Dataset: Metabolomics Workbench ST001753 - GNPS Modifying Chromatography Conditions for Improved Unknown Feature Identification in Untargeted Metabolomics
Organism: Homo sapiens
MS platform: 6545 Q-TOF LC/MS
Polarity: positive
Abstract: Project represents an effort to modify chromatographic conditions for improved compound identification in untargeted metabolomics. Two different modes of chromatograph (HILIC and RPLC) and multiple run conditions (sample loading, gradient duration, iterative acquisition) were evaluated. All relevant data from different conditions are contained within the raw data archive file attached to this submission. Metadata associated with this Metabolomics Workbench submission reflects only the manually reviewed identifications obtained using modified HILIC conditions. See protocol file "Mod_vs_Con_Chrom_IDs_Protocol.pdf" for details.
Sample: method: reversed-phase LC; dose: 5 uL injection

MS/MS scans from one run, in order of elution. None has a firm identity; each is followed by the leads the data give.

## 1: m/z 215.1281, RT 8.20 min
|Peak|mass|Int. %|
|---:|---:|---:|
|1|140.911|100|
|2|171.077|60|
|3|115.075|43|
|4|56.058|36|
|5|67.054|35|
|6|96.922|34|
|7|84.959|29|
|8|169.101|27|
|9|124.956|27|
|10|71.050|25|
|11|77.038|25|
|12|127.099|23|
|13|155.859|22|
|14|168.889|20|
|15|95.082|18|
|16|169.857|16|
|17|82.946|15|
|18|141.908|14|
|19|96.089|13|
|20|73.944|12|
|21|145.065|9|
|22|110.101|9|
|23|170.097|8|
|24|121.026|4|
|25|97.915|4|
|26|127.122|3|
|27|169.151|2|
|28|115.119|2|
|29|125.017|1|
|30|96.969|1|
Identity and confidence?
Fragments with one fitting formula: 170.097 C12H12N+.

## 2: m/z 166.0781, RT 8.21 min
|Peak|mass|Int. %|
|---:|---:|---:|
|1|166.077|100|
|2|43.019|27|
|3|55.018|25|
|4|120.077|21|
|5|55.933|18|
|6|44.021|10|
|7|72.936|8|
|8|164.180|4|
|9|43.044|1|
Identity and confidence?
No confident match or formula.

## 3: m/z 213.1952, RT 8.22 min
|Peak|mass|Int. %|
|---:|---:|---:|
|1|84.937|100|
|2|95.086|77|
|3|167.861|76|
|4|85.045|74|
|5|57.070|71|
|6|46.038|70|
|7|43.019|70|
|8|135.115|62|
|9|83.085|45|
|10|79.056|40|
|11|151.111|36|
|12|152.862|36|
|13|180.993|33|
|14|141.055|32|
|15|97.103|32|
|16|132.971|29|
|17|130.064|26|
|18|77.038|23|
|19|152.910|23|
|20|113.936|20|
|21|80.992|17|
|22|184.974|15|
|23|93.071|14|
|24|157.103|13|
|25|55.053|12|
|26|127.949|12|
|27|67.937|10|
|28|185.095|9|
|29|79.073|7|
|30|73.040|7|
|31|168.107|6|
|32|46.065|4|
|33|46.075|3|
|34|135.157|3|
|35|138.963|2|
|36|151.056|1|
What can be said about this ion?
Fragments with one fitting formula: 95.086 C7H11+, 83.085 C6H11+, 73.040 C2H5N2O+, 57.070 C4H9+, 55.053 C4H7+.

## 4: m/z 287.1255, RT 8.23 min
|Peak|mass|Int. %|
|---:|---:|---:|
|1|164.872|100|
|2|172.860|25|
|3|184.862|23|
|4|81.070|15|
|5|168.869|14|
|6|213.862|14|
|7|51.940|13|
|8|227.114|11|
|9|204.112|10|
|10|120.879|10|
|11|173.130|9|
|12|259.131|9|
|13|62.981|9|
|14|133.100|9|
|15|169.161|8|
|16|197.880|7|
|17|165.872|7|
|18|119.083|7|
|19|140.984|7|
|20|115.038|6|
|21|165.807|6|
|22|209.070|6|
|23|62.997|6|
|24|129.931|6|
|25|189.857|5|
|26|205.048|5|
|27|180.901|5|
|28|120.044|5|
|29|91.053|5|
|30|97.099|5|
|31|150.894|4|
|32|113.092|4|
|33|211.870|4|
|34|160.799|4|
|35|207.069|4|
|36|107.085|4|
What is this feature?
Best ion formula, uncertain: C15H20NaO4+. Some main peaks are unassigned, so the spectrum may be mixed.

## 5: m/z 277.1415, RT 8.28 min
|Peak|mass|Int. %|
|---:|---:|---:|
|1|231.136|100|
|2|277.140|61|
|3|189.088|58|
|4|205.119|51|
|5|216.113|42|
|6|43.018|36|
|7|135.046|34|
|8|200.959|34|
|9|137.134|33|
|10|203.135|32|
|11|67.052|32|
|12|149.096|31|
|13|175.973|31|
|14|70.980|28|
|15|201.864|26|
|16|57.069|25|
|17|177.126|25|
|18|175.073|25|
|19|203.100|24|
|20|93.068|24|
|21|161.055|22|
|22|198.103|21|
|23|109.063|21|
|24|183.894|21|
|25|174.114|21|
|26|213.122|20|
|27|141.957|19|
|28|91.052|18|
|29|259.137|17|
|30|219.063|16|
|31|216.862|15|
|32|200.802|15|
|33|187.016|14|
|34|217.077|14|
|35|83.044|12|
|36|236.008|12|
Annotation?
Mass differences fit CH2O2 to 231.136. Fragments with one fitting formula: 57.069 C4H9+, 43.018 C2H3O+.

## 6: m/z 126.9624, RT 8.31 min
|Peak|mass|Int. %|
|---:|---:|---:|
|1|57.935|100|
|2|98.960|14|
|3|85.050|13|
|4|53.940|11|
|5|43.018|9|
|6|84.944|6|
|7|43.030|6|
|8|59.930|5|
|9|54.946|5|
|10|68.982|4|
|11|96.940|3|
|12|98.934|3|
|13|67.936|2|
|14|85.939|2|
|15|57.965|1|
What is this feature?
Reads as inorganic or metal-containing ion.

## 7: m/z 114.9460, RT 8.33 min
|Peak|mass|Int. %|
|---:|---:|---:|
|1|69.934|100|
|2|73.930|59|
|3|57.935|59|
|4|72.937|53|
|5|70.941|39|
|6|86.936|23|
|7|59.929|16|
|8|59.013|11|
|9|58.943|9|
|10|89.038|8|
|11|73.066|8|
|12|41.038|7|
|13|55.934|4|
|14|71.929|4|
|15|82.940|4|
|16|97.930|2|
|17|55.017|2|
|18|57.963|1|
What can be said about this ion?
Reads as inorganic or metal-containing ion.

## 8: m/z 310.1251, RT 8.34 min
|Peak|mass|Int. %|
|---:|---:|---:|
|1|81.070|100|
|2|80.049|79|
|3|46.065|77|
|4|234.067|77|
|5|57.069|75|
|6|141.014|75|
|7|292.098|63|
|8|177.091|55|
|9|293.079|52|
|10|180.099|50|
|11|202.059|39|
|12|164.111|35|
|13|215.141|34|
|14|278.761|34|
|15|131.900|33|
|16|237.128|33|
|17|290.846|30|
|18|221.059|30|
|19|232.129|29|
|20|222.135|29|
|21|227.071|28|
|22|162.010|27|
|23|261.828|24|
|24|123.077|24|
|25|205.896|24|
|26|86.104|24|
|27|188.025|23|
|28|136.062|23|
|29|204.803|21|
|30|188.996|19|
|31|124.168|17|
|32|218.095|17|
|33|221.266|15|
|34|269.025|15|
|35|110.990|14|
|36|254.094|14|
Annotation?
Fragments with one fitting formula: 81.070 C6H9+, 57.069 C4H9+, 46.065 C2H8N+.
